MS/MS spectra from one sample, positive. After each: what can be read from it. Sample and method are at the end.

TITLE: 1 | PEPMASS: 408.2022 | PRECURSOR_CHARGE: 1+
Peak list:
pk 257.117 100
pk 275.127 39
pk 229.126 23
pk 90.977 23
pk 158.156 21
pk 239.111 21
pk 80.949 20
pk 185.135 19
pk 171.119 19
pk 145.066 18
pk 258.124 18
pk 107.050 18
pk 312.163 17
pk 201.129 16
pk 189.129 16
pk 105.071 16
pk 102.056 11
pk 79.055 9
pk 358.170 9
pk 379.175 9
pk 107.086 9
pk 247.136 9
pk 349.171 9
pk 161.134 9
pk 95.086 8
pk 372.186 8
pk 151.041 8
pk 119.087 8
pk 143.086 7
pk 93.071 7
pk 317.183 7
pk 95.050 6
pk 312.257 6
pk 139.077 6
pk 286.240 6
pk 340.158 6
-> The ion is C21H30NO7+. tR 4.6 min.

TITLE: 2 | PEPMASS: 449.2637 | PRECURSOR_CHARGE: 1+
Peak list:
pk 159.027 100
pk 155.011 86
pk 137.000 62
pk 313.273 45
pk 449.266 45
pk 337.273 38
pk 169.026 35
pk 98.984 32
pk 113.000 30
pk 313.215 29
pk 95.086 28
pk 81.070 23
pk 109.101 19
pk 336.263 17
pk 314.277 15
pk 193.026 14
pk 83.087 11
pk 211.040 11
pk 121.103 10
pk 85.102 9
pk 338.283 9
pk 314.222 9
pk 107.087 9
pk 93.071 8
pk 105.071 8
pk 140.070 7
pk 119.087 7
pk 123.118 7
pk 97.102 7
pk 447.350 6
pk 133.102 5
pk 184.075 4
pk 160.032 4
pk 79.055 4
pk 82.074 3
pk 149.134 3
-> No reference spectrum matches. No formula scored well. Fragments with one fitting formula: 133.102 C10H13+, 109.101 C8H13+, 95.086 C7H11+, 93.071 C7H9+, 85.102 C6H13+, 81.070 C6H9+. tR 5.1 min.

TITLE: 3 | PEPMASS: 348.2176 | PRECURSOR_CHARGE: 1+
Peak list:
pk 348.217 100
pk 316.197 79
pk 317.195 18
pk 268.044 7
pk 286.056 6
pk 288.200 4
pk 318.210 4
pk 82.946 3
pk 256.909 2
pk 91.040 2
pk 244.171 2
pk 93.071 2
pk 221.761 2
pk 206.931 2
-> Best ion formula, uncertain: C20H30NO4+. tR 3.7 min.

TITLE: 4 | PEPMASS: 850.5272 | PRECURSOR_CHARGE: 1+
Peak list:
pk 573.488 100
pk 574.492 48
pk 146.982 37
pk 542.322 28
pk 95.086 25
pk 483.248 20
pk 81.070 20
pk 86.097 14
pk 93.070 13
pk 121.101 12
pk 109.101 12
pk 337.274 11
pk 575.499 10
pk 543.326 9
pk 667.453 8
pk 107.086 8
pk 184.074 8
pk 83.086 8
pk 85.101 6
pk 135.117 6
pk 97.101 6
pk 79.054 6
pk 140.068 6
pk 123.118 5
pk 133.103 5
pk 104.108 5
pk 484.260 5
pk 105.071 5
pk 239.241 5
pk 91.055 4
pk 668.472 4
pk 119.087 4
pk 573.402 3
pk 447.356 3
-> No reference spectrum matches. No formula scored well. Fragments with one fitting formula: 135.117 C10H15+, 121.101 C9H13+, 109.101 C8H13+, 107.086 C8H11+, 97.101 C7H13+, 95.086 C7H11+, 93.070 C7H9+, 86.097 C5H12N+, 85.101 C6H13+, 83.086 C6H11+, 81.070 C6H9+, 79.054 C6H7+. tR 5.0 min.

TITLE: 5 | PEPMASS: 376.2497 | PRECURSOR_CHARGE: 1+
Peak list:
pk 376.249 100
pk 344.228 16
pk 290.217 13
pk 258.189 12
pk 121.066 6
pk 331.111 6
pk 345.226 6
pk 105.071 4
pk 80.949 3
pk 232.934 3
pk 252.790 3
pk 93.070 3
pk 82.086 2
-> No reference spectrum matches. No formula scored well. Fragments with one fitting formula: 121.066 C8H9O+, 105.071 C8H9+, 93.070 C7H9+. tR 4.0 min.

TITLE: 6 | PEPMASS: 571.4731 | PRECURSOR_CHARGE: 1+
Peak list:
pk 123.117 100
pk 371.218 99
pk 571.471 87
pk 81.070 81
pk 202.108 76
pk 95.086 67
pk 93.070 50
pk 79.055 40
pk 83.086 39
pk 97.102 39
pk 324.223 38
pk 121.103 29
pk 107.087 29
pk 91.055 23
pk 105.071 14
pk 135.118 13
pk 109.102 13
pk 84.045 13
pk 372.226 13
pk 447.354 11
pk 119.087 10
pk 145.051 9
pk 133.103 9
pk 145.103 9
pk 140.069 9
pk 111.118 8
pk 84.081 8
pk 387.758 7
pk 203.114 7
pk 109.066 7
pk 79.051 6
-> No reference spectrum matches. No formula scored well. Fragments with one fitting formula: 123.117 C9H15+, 109.102 C8H13+, 105.071 C8H9+, 95.086 C7H11+, 93.070 C7H9+, 91.055 C7H7+, 84.081 C5H10N+, 84.045 C4H6NO+, 83.086 C6H11+, 81.070 C6H9+, 79.055 C6H7+. tR 4.0 min.

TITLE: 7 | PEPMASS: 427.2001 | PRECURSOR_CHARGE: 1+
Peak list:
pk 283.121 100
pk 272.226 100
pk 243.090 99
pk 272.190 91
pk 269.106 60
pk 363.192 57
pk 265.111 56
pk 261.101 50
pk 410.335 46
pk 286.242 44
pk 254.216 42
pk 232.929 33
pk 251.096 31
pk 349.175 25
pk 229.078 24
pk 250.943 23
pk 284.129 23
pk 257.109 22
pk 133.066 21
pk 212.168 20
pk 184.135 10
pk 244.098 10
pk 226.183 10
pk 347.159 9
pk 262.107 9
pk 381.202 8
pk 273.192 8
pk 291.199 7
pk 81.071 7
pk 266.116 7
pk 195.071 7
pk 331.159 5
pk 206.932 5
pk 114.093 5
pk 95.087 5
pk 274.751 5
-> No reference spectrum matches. Tentative formulas, best first: C20H32N2O6P+ 0.15. Fragments with one fitting formula: 81.071 C6H9+. tR 4.2 min.

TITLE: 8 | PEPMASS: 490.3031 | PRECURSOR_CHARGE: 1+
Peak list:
pk 152.057 100 = C5H6N5O+
pk 490.303 41 = precursor
pk 458.275 12 = C24H36N5O4+ (loss of CH4O)
pk 81.070 9 = C6H9+
pk 153.061 6
pk 113.097 5
pk 275.205 4
pk 164.018 3
pk 153.042 3
pk 459.286 3
pk 119.086 3
-> [M+H]+ of C25H39N5O5; a weak lead is C=C1C(COC(=O)OCCCCCCCCCCCC)C(O)CC1n1cnc2c(=O)[nH]c(N)nc21 or something close to it. A better scan would help confirm this. tR 4.5 min.
Chance of each structure for C25H39N5O5 [M+H]+: C=C1C(COC(=O)OCCCCCCCCCCCC)C(O)CC1n1cnc2c(=O)[nH]c(N)nc21, p=0.53; none of these, p=0.47

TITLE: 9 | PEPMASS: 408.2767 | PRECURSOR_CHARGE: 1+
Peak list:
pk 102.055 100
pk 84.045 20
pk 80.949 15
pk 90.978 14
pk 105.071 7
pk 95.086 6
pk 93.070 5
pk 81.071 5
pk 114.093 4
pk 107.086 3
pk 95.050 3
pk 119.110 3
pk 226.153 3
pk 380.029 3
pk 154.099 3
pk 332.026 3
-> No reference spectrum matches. Tentative formulas, best first: C23H38NO5+ 0.28. Fragments with one fitting formula: 105.071 C8H9+, 102.055 C4H8NO2+, 95.086 C7H11+, 84.045 C4H6NO+. tR 4.4 min.

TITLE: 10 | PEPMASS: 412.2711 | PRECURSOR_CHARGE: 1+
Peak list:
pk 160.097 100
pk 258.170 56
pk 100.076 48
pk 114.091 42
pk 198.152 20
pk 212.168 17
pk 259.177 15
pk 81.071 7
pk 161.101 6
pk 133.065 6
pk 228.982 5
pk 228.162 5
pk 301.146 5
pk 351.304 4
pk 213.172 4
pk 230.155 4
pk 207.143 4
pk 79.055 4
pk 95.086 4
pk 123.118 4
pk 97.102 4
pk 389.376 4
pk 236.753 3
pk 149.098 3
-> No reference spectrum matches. Tentative formulas, best first: C22H38NO6+ 0.25. Fragments with one fitting formula: 100.076 C5H10NO+, 81.071 C6H9+. tR 4.0 min.

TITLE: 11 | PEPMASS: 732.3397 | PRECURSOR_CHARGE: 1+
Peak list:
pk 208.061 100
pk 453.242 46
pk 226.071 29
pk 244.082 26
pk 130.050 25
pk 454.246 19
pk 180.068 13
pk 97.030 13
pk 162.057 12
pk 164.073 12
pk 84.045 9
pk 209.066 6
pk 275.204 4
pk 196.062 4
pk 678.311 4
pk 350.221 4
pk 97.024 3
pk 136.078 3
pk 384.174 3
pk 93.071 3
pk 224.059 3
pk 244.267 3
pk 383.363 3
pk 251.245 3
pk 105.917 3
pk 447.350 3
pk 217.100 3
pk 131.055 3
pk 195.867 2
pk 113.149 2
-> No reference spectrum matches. No formula scored well. Fragments with one fitting formula: 130.050 C5H8NO3+, 84.045 C4H6NO+. tR 3.9 min.

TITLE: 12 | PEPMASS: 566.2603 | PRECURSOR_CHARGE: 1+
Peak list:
pk 286.143 100 = C17H20NO3+
pk 354.171 31 = C21H24NO4+
pk 318.170 29 = C18H24NO4+
pk 287.147 15
pk 326.180 14 = C13H28NO8+
pk 386.203 14 = C15H32NO10+
pk 336.166 13 = C14H26NO8+
pk 176.037 11
pk 85.029 10 = C4H5O2+
pk 148.040 9
pk 355.178 8
pk 200.073 8
pk 162.057 4
pk 166.051 4
pk 268.137 4
pk 174.057 4
pk 319.177 4
pk 184.075 4
pk 109.102 3
pk 212.073 3
pk 308.167 3
pk 480.231 3
pk 258.151 3
pk 89.061 2
pk 93.071 2
pk 290.154 2
pk 210.188 2
-> Best ion formula, uncertain: C28H40NO11+. tR 3.7 min.

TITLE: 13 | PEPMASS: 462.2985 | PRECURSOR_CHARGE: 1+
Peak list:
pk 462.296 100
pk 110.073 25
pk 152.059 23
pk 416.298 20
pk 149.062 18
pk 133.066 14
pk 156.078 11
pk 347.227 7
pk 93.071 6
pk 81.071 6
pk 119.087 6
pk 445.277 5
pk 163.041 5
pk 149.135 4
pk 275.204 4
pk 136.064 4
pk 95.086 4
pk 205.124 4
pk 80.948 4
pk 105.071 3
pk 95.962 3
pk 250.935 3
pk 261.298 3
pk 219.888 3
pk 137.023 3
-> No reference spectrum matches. No formula scored well. Fragments with one fitting formula: 105.071 C8H9+, 95.086 C7H11+, 93.071 C7H9+, 81.071 C6H9+. tR 3.8 min.

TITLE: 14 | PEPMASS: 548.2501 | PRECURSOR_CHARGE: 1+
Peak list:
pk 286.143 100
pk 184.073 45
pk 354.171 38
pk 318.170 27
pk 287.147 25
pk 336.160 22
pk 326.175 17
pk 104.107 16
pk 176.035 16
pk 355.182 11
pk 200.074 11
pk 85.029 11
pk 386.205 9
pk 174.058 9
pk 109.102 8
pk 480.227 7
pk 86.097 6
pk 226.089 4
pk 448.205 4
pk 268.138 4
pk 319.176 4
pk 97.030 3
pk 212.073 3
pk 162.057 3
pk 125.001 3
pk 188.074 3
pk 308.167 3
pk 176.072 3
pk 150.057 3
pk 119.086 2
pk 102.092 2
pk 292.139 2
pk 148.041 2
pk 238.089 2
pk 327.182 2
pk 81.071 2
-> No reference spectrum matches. No formula scored well. Fragments with one fitting formula: 104.107 C5H14NO+, 86.097 C5H12N+. tR 3.7 min.

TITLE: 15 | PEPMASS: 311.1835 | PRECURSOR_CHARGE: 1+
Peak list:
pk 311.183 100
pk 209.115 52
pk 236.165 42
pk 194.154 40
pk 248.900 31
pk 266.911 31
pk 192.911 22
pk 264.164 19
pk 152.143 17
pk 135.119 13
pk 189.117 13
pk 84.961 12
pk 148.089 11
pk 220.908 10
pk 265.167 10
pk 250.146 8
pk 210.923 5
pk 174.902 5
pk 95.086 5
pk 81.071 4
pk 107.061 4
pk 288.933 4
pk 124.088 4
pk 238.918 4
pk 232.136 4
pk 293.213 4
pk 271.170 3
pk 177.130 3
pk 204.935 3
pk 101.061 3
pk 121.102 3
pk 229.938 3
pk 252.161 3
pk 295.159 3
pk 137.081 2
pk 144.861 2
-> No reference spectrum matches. No formula scored well. Fragments with one fitting formula: 152.143 C10H18N+, 95.086 C7H11+, 81.071 C6H9+. tR 4.1 min.

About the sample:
Organism or sample type: Zea mays
Instrument: Q-Exactive
Preparation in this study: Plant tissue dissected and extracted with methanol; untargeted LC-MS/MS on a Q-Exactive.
Material: corn plant tissue
Treatment: untreated control
Extract: methanol
Study: Corn-Bacillus Interaction V
Keywords: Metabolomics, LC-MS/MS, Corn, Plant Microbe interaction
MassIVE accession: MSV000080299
